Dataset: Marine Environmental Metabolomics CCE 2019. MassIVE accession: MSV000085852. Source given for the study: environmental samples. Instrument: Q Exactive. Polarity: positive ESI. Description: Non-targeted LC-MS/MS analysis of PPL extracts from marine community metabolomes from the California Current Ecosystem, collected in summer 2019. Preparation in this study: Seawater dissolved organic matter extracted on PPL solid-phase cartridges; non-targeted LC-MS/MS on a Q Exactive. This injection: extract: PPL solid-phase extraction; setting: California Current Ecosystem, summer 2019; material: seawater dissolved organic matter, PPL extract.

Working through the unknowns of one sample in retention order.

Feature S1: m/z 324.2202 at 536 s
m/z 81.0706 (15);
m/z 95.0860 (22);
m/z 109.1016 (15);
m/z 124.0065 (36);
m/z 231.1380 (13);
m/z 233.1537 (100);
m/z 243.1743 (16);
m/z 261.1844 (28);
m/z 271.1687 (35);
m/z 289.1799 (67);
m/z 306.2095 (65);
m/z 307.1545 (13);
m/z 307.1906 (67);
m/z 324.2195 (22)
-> Reads as calcium adduct ion (CaC17H34NO2+). Confidence 0.53.

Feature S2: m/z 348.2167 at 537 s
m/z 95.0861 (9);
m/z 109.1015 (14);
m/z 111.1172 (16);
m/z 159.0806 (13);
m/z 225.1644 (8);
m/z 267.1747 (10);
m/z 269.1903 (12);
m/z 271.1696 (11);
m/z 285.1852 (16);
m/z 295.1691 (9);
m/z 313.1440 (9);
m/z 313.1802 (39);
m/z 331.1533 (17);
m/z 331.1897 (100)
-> Ion C20H30NO4+, likely [M+NH4]+ of C20H26O4; structure open. Confidence 0.96.
Peak assignments: 313.1802: C20H25O3+ (H2O + NH3 lost); 285.1852: C19H25O2+ (CH5NO2 lost); 271.1696: C18H23O2+ (C2H7NO2 lost); 269.1903: C19H25O+ (CH5NO3 lost); 267.1747: C19H23O+ (CH7NO3 lost); 225.1644: C17H21+ (C3H9NO4 lost); 159.0806: C11H11O+ (C9H19NO3 lost); 111.1172: C8H15+; 109.1015: C8H13+; 95.0861: C7H11+

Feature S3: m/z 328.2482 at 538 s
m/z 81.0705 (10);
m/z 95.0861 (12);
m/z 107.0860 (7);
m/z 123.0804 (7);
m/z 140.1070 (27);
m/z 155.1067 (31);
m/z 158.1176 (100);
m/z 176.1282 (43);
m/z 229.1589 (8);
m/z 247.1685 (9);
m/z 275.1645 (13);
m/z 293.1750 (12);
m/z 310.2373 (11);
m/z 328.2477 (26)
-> [M+H]+ of C18H33NO4; probably CC(C)CC1NC(=O)CCCCCCCC(C)OC(=O)CC1O or a near isomer. Confidence 0.74.
Peak assignments: 328.2477: C18H34NO4+ (precursor); 229.1589: C16H21O+ (C2H13NO3 lost); 176.1282: C8H18NO3+ (C10H16O lost); 158.1176: C8H16NO2+ (C10H18O2 lost); 155.1067: C9H15O2+ (C9H19NO2 lost); 140.1070: C8H14NO+ (C10H20O3 lost); 123.0804: C8H11O+; 107.0860: C8H11+; 95.0861: C7H11+; 81.0705: C6H9+

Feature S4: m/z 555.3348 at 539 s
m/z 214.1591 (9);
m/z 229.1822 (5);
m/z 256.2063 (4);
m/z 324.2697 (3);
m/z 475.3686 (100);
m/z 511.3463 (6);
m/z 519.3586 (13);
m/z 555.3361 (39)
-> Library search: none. Tentative formulas, best first: C33H48ClN2O3+, score 0.13. Neutral losses: HCl to 519.3586.

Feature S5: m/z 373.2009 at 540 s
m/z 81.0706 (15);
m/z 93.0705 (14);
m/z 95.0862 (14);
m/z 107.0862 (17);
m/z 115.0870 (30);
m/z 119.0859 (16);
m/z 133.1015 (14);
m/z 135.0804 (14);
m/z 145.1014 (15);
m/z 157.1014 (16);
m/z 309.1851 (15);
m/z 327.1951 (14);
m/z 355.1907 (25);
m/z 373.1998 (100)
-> Ion formula C22H29O5+; adduct and structure open. Confidence 1.00.
Peak assignments: 373.1998: C22H29O5+ (precursor); 355.1907: C22H27O4+ (H2O lost); 309.1851: C21H25O2+ (CH2O2 + H2O lost); 157.1014: C12H13+; 135.0804: C9H11O+; 119.0859: C9H11+; 107.0862: C8H11+; 95.0862: C7H11+; 93.0705: C7H9+; 81.0706: C6H9+
Possible structures for C22H28O5 [M+H]+ (probability): meprednisone, CC1CC2C3CCC4=CC(=O)C=CC4(C)C3C(=O)CC2(C)C1(O)C(=O)CO 12%; CC1CC2(C)C(CC3OC34C(C)C3(C(C)C)OC3C3OC324)C2=C1C(=O)OC2 4%; not listed 84%

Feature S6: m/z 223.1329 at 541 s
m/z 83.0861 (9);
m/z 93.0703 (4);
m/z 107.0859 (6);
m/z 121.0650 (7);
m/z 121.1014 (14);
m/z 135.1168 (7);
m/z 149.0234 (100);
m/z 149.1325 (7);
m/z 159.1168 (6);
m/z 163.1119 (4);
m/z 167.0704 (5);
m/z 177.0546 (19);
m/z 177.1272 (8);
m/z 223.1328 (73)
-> Ion formula C13H19O3+; adduct and structure open. May be an in-source fragment. Much of the strong signal is not assigned to this ion.

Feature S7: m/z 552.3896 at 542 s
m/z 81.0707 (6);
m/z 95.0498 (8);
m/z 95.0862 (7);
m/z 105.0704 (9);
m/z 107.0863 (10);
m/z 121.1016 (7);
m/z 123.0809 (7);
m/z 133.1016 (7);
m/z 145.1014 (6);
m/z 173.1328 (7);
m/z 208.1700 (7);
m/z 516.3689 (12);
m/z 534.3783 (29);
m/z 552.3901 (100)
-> Ion formula C31H54NO7+; adduct and structure open. Confidence 1.00.
Peak assignments: 552.3901: C31H54NO7+ (precursor); 516.3689: C31H50NO5+ (2 H2O lost); 208.1700: C13H22NO+; 173.1328: C13H17+; 123.0809: C8H11O+; 121.1016: C9H13+; 107.0863: C8H11+; 105.0704: C8H9+; 95.0862: C7H11+; 95.0498: C6H7O+; 81.0707: C6H9+

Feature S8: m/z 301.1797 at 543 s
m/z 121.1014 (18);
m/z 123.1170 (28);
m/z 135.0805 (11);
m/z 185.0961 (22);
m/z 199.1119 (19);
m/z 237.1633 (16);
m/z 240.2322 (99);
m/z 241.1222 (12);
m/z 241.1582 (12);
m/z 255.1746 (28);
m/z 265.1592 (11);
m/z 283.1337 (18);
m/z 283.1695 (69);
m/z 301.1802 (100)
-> Ion formula C19H25O3+; adduct and structure open. Confidence 1.00.
Peak assignments: 301.1802: C19H25O3+ (precursor); 283.1695: C19H23O2+ (H2O lost); 265.1592: C19H21O+ (2 H2O lost); 255.1746: C18H23O+ (CH2O2 lost); 241.1222: C16H17O2+ (C3H8O lost); 199.1119: C14H15O+ (C5H10O2 lost); 185.0961: C13H13O+ (C6H12O2 lost); 135.0805: C9H11O+ (C10H14O2 lost); 123.1170: C9H15+ (C10H10O3 lost); 121.1014: C9H13+ (C10H12O3 lost)

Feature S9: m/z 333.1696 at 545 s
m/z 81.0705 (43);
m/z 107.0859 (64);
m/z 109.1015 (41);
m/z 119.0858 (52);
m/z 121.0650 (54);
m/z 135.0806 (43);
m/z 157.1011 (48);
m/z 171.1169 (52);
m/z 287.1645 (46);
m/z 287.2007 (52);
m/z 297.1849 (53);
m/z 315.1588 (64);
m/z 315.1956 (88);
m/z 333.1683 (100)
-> Ion formula C19H25O5+; adduct and structure open. Confidence 1.00.
Peak assignments: 333.1683: C19H25O5+ (precursor); 287.1645: C18H23O3+ (CH2O2 lost); 171.1169: C13H15+ (C6H10O5 lost); 157.1011: C12H13+ (C7H12O5 lost); 135.0806: C9H11O+ (C10H14O4 lost); 121.0650: C8H9O+; 119.0858: C9H11+; 109.1015: C8H13+; 107.0859: C8H11+; 81.0705: C6H9+

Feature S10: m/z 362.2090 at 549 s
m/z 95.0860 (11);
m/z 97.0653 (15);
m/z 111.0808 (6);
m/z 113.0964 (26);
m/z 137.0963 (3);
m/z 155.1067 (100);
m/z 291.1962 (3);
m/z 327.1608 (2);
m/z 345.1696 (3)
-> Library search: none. Tentative formulas, best first: C17H33NO5P+, score 0.54. Top candidate: [M+H]+ of C17H32NO5P. If C17H33NO5P+: assigned ions: 155.1067 C9H15O2+, 113.0964 C7H13O+, 111.0808 C7H11O+, 97.0653 C6H9O+, 95.0860 C7H11+.

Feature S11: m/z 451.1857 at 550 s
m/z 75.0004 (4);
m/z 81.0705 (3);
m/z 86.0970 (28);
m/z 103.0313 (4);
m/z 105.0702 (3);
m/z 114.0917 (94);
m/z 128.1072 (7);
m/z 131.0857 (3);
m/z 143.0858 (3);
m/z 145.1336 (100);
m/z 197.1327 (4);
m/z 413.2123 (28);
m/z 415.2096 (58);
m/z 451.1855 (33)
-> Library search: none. No formula scored well. Neutral losses: HCl to 415.2096. Fragments with one fitting formula: 145.1336 C7H17N2O+, 128.1072 C7H14NO+, 114.0917 C6H12NO+, 86.0970 C5H12N+.

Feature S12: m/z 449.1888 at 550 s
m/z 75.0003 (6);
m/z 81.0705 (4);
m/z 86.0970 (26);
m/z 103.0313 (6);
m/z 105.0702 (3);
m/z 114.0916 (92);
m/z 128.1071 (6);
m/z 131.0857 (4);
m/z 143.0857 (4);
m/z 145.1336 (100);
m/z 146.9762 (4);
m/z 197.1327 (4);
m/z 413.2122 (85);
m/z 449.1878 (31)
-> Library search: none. No formula scored well. Fragments with one fitting formula: 145.1336 C7H17N2O+, 128.1071 C7H14NO+, 114.0916 C6H12NO+, 86.0970 C5H12N+.

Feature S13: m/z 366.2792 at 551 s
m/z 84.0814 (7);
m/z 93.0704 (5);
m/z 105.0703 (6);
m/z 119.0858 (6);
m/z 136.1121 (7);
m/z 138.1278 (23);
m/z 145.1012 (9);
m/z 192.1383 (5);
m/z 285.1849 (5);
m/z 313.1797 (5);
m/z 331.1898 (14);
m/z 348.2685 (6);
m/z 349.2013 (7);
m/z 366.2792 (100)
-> Ion C25H36NO+, likely [M+H]+ of C25H35NO; structure open. A better scan would help confirm this. Confidence 0.82.
Peak assignments: 366.2792: C25H36NO+ (precursor); 348.2685: C25H34N+ (H2O lost); 192.1383: C12H18NO+ (C13H18 lost); 138.1278: C9H16N+; 136.1121: C9H14N+; 119.0858: C9H11+; 105.0703: C8H9+; 93.0704: C7H9+; 84.0814: C5H10N+

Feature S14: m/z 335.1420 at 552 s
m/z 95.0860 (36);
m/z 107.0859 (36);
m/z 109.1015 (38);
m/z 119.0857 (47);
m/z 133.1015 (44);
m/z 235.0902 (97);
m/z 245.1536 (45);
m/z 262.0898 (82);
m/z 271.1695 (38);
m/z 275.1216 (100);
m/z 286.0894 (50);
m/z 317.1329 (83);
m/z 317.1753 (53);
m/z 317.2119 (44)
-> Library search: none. Tentative formulas, best first: C17H23N2O3S+, score 0.83. Top candidate: [M+H]+ of C17H22N2O3S. If C17H23N2O3S+: fragment formulas: 317.1329 C17H21N2O2S+, 275.1216 C15H19N2OS+, 262.0898 C14H16NO2S+, 245.1536 C16H21O2+, 235.0902 C12H15N2OS+, 119.0857 C9H11+, 109.1015 C8H13+, 107.0859 C8H11+, 95.0860 C7H11+. Neutral losses: H2O to 317.1329, C2H4O2 to 275.1216.

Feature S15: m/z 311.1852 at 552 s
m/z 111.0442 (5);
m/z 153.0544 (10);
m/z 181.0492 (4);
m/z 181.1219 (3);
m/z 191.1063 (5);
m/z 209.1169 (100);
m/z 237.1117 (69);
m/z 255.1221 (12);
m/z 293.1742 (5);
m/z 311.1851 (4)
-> Best ion formula, uncertain: C17H27O5+. Confidence 0.83.
Peak assignments: 311.1851: C17H27O5+ (precursor); 209.1169: C12H17O3+ (C5H10O2 lost); 191.1063: C12H15O2+ (C5H12O3 lost); 181.0492: C9H9O4+ (C8H18O lost); 153.0544: C8H9O3+ (C9H18O2 lost); 111.0442: C6H7O2+

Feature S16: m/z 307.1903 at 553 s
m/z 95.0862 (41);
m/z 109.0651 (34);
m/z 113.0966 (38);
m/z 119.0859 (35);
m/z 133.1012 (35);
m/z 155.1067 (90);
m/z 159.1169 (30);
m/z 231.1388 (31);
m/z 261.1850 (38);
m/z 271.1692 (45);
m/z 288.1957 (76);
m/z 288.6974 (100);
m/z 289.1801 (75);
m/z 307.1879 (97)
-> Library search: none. No formula scored well. Neutral losses: H2O to 289.1801, 2 H2O to 271.1692, CH2O2 to 261.1850. Fragments with one fitting formula: 159.1169 C12H15+, 155.1067 C9H15O2+, 119.0859 C9H11+, 113.0966 C7H13O+, 109.0651 C7H9O+, 95.0862 C7H11+.

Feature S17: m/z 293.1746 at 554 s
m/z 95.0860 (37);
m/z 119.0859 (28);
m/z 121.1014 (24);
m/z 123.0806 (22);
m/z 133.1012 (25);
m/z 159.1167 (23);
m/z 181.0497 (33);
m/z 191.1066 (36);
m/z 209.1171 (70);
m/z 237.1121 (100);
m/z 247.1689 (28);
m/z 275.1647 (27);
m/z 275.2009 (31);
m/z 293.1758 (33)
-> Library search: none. No formula scored well. Neutral losses: H2O to 275.1647, CH2O2 to 247.1689, C4H8 to 237.1121. Fragments with one fitting formula: 123.0806 C8H11O+, 121.1014 C9H13+, 119.0859 C9H11+, 95.0860 C7H11+.

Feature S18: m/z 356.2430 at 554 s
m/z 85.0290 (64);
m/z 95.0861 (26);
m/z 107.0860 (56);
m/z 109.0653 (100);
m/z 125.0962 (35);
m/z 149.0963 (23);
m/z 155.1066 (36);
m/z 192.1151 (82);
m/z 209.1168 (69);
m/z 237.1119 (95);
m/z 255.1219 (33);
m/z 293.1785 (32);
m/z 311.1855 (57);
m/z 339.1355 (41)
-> Ion C19H34NO5+, likely [M+NH4]+ of C19H30O5; structure open. Confidence 0.80.
Peak assignments: 311.1855: C17H27O5+ (C2H7N lost); 209.1168: C12H17O3+ (C7H17NO2 lost); 192.1151: C12H16O2+•; 155.1066: C9H15O2+; 149.0963: C10H13O+; 125.0962: C8H13O+; 109.0653: C7H9O+; 107.0860: C8H11+; 95.0861: C7H11+; 85.0290: C4H5O2+

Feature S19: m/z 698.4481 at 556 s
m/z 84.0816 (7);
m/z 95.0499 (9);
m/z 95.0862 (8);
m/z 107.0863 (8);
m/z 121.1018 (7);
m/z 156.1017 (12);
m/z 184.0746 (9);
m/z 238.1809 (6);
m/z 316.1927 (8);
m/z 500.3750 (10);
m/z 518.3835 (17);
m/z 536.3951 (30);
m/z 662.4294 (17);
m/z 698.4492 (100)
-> Best ion formula, uncertain: C37H64NO11+. A better scan would help confirm this. Confidence 0.78.
Peak assignments: 698.4492: C37H64NO11+ (precursor); 662.4294: C37H60NO9+ (2 H2O lost); 536.3951: C31H54NO6+ (C6H10O5 lost); 500.3750: C31H50NO4+ (C6H14O7 lost); 238.1809: C14H24NO2+; 156.1017: C8H14NO2+; 121.1018: C9H13+; 107.0863: C8H11+; 95.0862: C7H11+; 95.0499: C6H7O+; 84.0816: C5H10N+

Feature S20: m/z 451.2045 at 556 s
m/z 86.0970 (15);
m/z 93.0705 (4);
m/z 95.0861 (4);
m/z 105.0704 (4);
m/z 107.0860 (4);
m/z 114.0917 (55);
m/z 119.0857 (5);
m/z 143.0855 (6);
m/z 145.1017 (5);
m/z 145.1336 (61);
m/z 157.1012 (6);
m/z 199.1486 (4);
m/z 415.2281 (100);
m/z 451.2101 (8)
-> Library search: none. No formula scored well. Neutral losses: HCl to 415.2281. Fragments with one fitting formula: 157.1012 C12H13+, 145.1336 C7H17N2O+, 143.0855 C11H11+, 114.0917 C6H12NO+, 86.0970 C5H12N+.

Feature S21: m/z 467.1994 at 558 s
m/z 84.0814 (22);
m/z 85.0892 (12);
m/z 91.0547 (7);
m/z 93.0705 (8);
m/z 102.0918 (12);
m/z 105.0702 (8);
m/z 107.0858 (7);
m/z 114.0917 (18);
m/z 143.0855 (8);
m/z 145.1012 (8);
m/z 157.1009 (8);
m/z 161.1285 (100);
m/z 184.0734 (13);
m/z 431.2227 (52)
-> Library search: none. No formula scored well. Fragments with one fitting formula: 161.1285 C7H17N2O2+, 143.0855 C11H11+, 114.0917 C6H12NO+, 107.0858 C8H11+, 105.0702 C8H9+, 102.0918 C5H12NO+, 93.0705 C7H9+, 91.0547 C7H7+, 84.0814 C5H10N+.

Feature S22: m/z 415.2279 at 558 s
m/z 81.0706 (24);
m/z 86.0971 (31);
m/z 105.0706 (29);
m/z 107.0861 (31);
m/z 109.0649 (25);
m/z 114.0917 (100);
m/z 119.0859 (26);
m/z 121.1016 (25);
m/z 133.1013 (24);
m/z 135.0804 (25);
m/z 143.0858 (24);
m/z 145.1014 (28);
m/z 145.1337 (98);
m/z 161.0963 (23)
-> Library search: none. No formula scored well. Fragments with one fitting formula: 145.1337 C7H17N2O+, 143.0858 C11H11+, 135.0804 C9H11O+, 121.1016 C9H13+, 119.0859 C9H11+, 114.0917 C6H12NO+, 109.0649 C7H9O+, 107.0861 C8H11+, 105.0706 C8H9+, 86.0971 C5H12N+, 81.0706 C6H9+.

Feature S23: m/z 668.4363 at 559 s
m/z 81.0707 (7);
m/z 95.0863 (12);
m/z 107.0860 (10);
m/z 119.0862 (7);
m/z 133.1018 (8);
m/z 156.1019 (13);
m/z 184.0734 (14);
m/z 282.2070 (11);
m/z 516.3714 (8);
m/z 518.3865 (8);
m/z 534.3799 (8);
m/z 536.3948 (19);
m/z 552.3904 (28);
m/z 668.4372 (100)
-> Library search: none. No formula scored well. Neutral losses: C5H8O4 to 536.3948. Fragments with one fitting formula: 156.1019 C8H14NO2+, 119.0862 C9H11+, 107.0860 C8H11+, 95.0863 C7H11+.

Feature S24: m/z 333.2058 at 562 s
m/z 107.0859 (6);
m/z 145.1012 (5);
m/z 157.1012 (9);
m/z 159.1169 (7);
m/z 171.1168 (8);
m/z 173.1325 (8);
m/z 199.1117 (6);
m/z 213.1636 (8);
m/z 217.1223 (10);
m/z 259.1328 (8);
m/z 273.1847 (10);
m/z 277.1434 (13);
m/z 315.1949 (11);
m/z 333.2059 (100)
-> Ion C20H29O4+, likely [M+H]+ of C20H28O4; structure open. Confidence 0.80.
Peak assignments: 333.2059: C20H29O4+ (precursor); 277.1434: C16H21O4+ (C4H8 lost); 259.1328: C16H19O3+ (C4H10O lost); 217.1223: C14H17O2+ (C6H12O2 lost); 213.1636: C16H21+ (C4H8O4 lost); 199.1117: C14H15O+ (C6H14O3 lost); 173.1325: C13H17+ (C7H12O4 lost); 171.1168: C13H15+ (C7H14O4 lost); 159.1169: C12H15+ (C8H14O4 lost); 157.1012: C12H13+ (C8H16O4 lost); 107.0859: C8H11+

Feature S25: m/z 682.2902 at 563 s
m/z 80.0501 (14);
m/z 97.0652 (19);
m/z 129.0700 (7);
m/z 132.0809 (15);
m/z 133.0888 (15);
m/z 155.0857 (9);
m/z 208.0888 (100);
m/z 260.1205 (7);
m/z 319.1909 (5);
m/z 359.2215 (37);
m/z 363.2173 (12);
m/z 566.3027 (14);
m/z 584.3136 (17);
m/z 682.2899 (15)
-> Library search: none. No formula scored well. Neutral losses: H3PO4 to 584.3136. Fragments with one fitting formula: 155.0857 C12H11+, 132.0809 C9H10N+, 129.0700 C10H9+, 97.0652 C6H9O+, 80.0501 C5H6N+.

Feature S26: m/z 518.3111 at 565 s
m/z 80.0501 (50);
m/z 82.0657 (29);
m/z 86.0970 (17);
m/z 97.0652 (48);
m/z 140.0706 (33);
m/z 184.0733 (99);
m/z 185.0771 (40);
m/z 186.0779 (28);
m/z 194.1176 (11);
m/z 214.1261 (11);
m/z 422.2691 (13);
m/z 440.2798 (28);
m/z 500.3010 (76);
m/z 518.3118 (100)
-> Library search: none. No formula scored well. Neutral losses: H2O to 500.3010. Fragments with one fitting formula: 140.0706 C7H10NO2+, 97.0652 C6H9O+, 86.0970 C5H12N+, 82.0657 C5H8N+, 80.0501 C5H6N+.

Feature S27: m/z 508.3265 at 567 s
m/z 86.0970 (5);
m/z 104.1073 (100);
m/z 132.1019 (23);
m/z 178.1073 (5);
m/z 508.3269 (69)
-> [M+H]+ of C28H45NO7; probably CCC=CCC=CCC=CCC=CCC=CCC(=O)OCC(O)COC(OCC[N+](C)(C)C)C(=O)[O-] or a near isomer. Confidence 0.71.
Peak assignments: 508.3269: C28H46NO7+ (precursor); 178.1073: C7H16NO4+; 132.1019: C6H14NO2+; 104.1073: C5H14NO+; 86.0970: C5H12N+
Possible structures for C28H45NO7 [M+H]+ (probability): CCC=CCC=CCC=CCC=CCC=CCC(=O)OCC(O)COC(OCC[N+](C)(C)C)C(=O)[O-] 71%; not listed 29%

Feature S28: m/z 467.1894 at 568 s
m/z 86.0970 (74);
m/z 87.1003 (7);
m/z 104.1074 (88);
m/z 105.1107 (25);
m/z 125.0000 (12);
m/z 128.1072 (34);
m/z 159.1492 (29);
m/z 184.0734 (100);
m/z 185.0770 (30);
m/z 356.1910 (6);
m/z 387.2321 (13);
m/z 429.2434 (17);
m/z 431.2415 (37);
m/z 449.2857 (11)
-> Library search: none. No formula scored well. Fragments with one fitting formula: 159.1492 C8H19N2O+, 128.1072 C7H14NO+, 104.1074 C5H14NO+, 86.0970 C5H12N+.

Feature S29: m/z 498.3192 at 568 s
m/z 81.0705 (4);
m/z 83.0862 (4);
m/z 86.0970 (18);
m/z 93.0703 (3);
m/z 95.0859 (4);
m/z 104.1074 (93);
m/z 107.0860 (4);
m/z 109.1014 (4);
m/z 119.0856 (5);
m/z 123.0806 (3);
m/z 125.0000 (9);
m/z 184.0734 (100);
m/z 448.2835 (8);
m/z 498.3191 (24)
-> Tentatively the lipid LPC 15:0;O (C23H48NO8P, [M+H]+). Confidence 0.85.
Peak assignments: 498.3191: C23H49NO8P+ (precursor); 448.2835: C22H43NO6P+ (CH6O2 lost); 184.0734: C5H15NO4P+; 125.0000: C2H6O4P+; 119.0856: C9H11+; 109.1014: C8H13+; 104.1074: C5H14NO+; 86.0970: C5H12N+
